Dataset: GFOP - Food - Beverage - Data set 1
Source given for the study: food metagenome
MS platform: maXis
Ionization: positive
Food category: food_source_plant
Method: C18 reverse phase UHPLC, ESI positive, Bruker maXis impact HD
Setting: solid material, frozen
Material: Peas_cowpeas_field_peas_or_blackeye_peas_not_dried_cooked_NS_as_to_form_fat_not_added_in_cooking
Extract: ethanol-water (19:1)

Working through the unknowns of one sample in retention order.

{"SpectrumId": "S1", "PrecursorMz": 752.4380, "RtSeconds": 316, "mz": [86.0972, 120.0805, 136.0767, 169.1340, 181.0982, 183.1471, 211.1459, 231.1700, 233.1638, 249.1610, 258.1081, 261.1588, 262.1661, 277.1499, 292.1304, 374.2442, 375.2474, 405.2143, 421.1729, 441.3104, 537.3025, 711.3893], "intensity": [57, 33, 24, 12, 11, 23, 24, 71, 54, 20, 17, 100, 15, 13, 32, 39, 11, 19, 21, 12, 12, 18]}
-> Low-mass fragments fit 169.1340 C9H17N2O+, 120.0805 C8H10N+. Often a marker: 120.0805 (phenylalanine immonium); isomers are possible. No formula scored well. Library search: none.

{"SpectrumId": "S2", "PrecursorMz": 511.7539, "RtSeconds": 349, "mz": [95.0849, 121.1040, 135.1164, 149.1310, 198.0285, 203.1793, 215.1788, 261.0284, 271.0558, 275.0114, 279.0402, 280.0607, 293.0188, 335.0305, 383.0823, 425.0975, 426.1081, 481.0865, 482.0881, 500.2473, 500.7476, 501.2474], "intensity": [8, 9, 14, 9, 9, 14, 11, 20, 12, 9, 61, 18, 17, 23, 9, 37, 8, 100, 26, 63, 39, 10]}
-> Low-mass fragments fit 135.1164 C10H15+, 95.0849 C7H11+. No formula scored well. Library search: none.

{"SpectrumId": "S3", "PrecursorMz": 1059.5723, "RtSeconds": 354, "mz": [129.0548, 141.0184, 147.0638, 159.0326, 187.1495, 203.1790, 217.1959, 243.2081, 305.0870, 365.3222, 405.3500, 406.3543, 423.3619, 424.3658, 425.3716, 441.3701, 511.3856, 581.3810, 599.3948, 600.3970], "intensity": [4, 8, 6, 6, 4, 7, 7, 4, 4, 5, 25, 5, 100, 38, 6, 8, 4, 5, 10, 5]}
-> C53H87O21+; most likely C53H86O21 as [M+H]+. No structure assigned. Estimated probability 0.88.
Peaks:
- 129.0548 = C6H9O3+
- 141.0184 = C6H5O4+
- 203.1790 = C15H23+
- 217.1959 = C16H25+
- 305.0870 = C12H17O9+
- 405.3500 = C30H45+
- 423.3619 = C30H47O+
- 511.3856 = C26H55O9+
- 599.3948 = C36H55O7+

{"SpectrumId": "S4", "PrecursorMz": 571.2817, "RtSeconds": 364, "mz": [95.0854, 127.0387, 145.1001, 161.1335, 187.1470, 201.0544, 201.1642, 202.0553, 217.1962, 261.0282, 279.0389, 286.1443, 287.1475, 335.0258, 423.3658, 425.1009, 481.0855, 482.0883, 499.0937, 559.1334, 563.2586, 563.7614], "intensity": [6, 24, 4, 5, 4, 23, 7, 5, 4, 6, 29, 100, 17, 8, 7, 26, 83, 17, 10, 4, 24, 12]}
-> Composition C34H39N2O6+; not identified further. This scan alone may not settle the call.

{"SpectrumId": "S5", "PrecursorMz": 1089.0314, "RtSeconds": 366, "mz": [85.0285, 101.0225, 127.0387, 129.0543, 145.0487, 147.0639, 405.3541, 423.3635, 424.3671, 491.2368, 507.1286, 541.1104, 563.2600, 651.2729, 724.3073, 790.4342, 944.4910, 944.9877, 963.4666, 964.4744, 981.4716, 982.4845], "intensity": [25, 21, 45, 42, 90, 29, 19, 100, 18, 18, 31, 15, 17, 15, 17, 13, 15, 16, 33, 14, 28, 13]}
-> Low-mass fragments fit 129.0543 C6H9O3+, 127.0387 C6H7O3+, 85.0285 C4H5O2+. No formula scored well. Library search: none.

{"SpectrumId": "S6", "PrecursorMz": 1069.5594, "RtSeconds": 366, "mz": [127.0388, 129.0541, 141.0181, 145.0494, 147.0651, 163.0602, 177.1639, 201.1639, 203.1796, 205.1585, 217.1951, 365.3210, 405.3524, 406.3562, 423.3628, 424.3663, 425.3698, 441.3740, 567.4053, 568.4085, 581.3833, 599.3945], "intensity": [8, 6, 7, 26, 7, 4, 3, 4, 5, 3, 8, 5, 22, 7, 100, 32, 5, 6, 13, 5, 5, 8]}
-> Likely Soyasaponin bg, CC1=C(O)C(=O)CC(OC2CC(C)(C)CC3C4=CCC5C6(C)CCC(OC7OC(C(=O)O)C(O)C(O)C7OC7OC(CO)C(O)C(O)C7OC7OC(C)C(O)C(O)C7O)C(C)(CO)C6CCC5(C)C4(C)CCC23C)O1 or a close isomer (C54H84O21, [M+H]+). Estimated probability 0.72.
Chance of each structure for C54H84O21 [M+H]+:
- Soyasaponin bg, CC1=C(O)C(=O)CC(OC2CC(C)(C)CC3C4=CCC5C6(C)CCC(OC7OC(C(=O)O)C(O)C(O)C7OC7OC(CO)C(O)C(O)C7OC7OC(C)C(O)C(O)C7O)C(C)(CO)C6CCC5(C)C4(C)CCC23C)O1 (0.72)
- other (0.28)
Peaks:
- 127.0388 = C6H7O3+
- 129.0541 = C6H9O3+
- 141.0181 = C6H5O4+
- 145.0494 = C6H9O4+
- 147.0651 = C6H11O4+
- 201.1639 = C15H21+
- 203.1796 = C15H23+
- 217.1951 = C16H25+
- 365.3210 = C27H41+
- 405.3524 = C30H45+
- 423.3628 = C30H47O+
- 441.3740 = C30H49O2+
- 599.3945 = C36H55O7+

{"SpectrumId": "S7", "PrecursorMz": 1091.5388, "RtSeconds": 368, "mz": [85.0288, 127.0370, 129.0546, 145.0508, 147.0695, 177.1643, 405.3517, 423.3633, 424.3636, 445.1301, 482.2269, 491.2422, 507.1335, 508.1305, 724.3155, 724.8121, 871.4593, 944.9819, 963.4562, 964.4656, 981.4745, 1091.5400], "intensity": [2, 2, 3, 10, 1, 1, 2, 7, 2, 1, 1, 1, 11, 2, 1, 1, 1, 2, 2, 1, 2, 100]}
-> Likely Soyasaponin bg, CC1=C(O)C(=O)CC(OC2CC(C)(C)CC3C4=CCC5C6(C)CCC(OC7OC(C(=O)O)C(O)C(O)C7OC7OC(CO)C(O)C(O)C7OC7OC(C)C(O)C(O)C7O)C(C)(CO)C6CCC5(C)C4(C)CCC23C)O1 or a close isomer (C54H84O21, [M+Na]+). Class: Prenol lipids. Estimated probability 0.79.
Chance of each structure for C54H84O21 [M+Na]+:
- Soyasaponin bg, CC1=C(O)C(=O)CC(OC2CC(C)(C)CC3C4=CCC5C6(C)CCC(OC7OC(C(=O)O)C(O)C(O)C7OC7OC(CO)C(O)C(O)C7OC7OC(C)C(O)C(O)C7O)C(C)(CO)C6CCC5(C)C4(C)CCC23C)O1 (0.79)
- other (0.21)
Peaks:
- 85.0288 = C4H5O2+
- 127.0370 = C4H8NaO3+
- 129.0546 = C6H9O3+
- 177.1643 = C13H21+
- 405.3517 = C30H45+
- 423.3633 = C30H47O+
- 445.1301 = C17H26NaO12+
- 482.2269 = C26H35NaO7+•
- 508.1305 = C34H20O5+•
- 724.3155 = C32H52O18+•
- 871.4593 = C51H67O12+
- 1091.5400 = precursor

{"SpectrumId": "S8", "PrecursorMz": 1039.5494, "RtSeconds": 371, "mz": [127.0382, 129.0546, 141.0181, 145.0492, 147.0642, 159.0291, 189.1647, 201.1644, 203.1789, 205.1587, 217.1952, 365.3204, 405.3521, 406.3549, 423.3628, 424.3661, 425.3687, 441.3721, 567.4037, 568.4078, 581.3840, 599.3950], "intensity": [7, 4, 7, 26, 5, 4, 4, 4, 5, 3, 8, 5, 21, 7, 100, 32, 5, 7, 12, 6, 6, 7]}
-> Likely 3-Rha(1-2)Ara(1-2)GluA-22-DDMP Soyasaponenol B (NMR), CC1=C(O)C(=O)CC(OC2CC(C)(C)CC3C4=CCC5C6(C)CCC(OC7OC(C(=O)O)C(O)C(O)C7OC7OCC(O)C(O)C7OC7OC(C)C(O)C(O)C7O)C(C)(CO)C6CCC5(C)C4(C)CCC23C)O1 or a close isomer (C53H82O20, [M+H]+). Class: Organooxygen compounds. Estimated probability 0.80.
Chance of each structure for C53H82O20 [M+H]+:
- 3-Rha(1-2)Ara(1-2)GluA-22-DDMP Soyasaponenol B (NMR), CC1=C(O)C(=O)CC(OC2CC(C)(C)CC3C4=CCC5C6(C)CCC(OC7OC(C(=O)O)C(O)C(O)C7OC7OCC(O)C(O)C7OC7OC(C)C(O)C(O)C7O)C(C)(CO)C6CCC5(C)C4(C)CCC23C)O1 (0.80)
- other (0.20)
Peaks:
- 127.0382 = C6H7O3+
- 141.0181 = C6H5O4+
- 145.0492 = C6H9O4+
- 201.1644 = C15H21+
- 203.1789 = C15H23+
- 217.1952 = C16H25+
- 365.3204 = C27H41+
- 405.3521 = C30H45+
- 423.3628 = C30H47O+
- 441.3721 = C30H49O2+
- 581.3840 = C36H53O6+
- 599.3950 = C36H55O7+
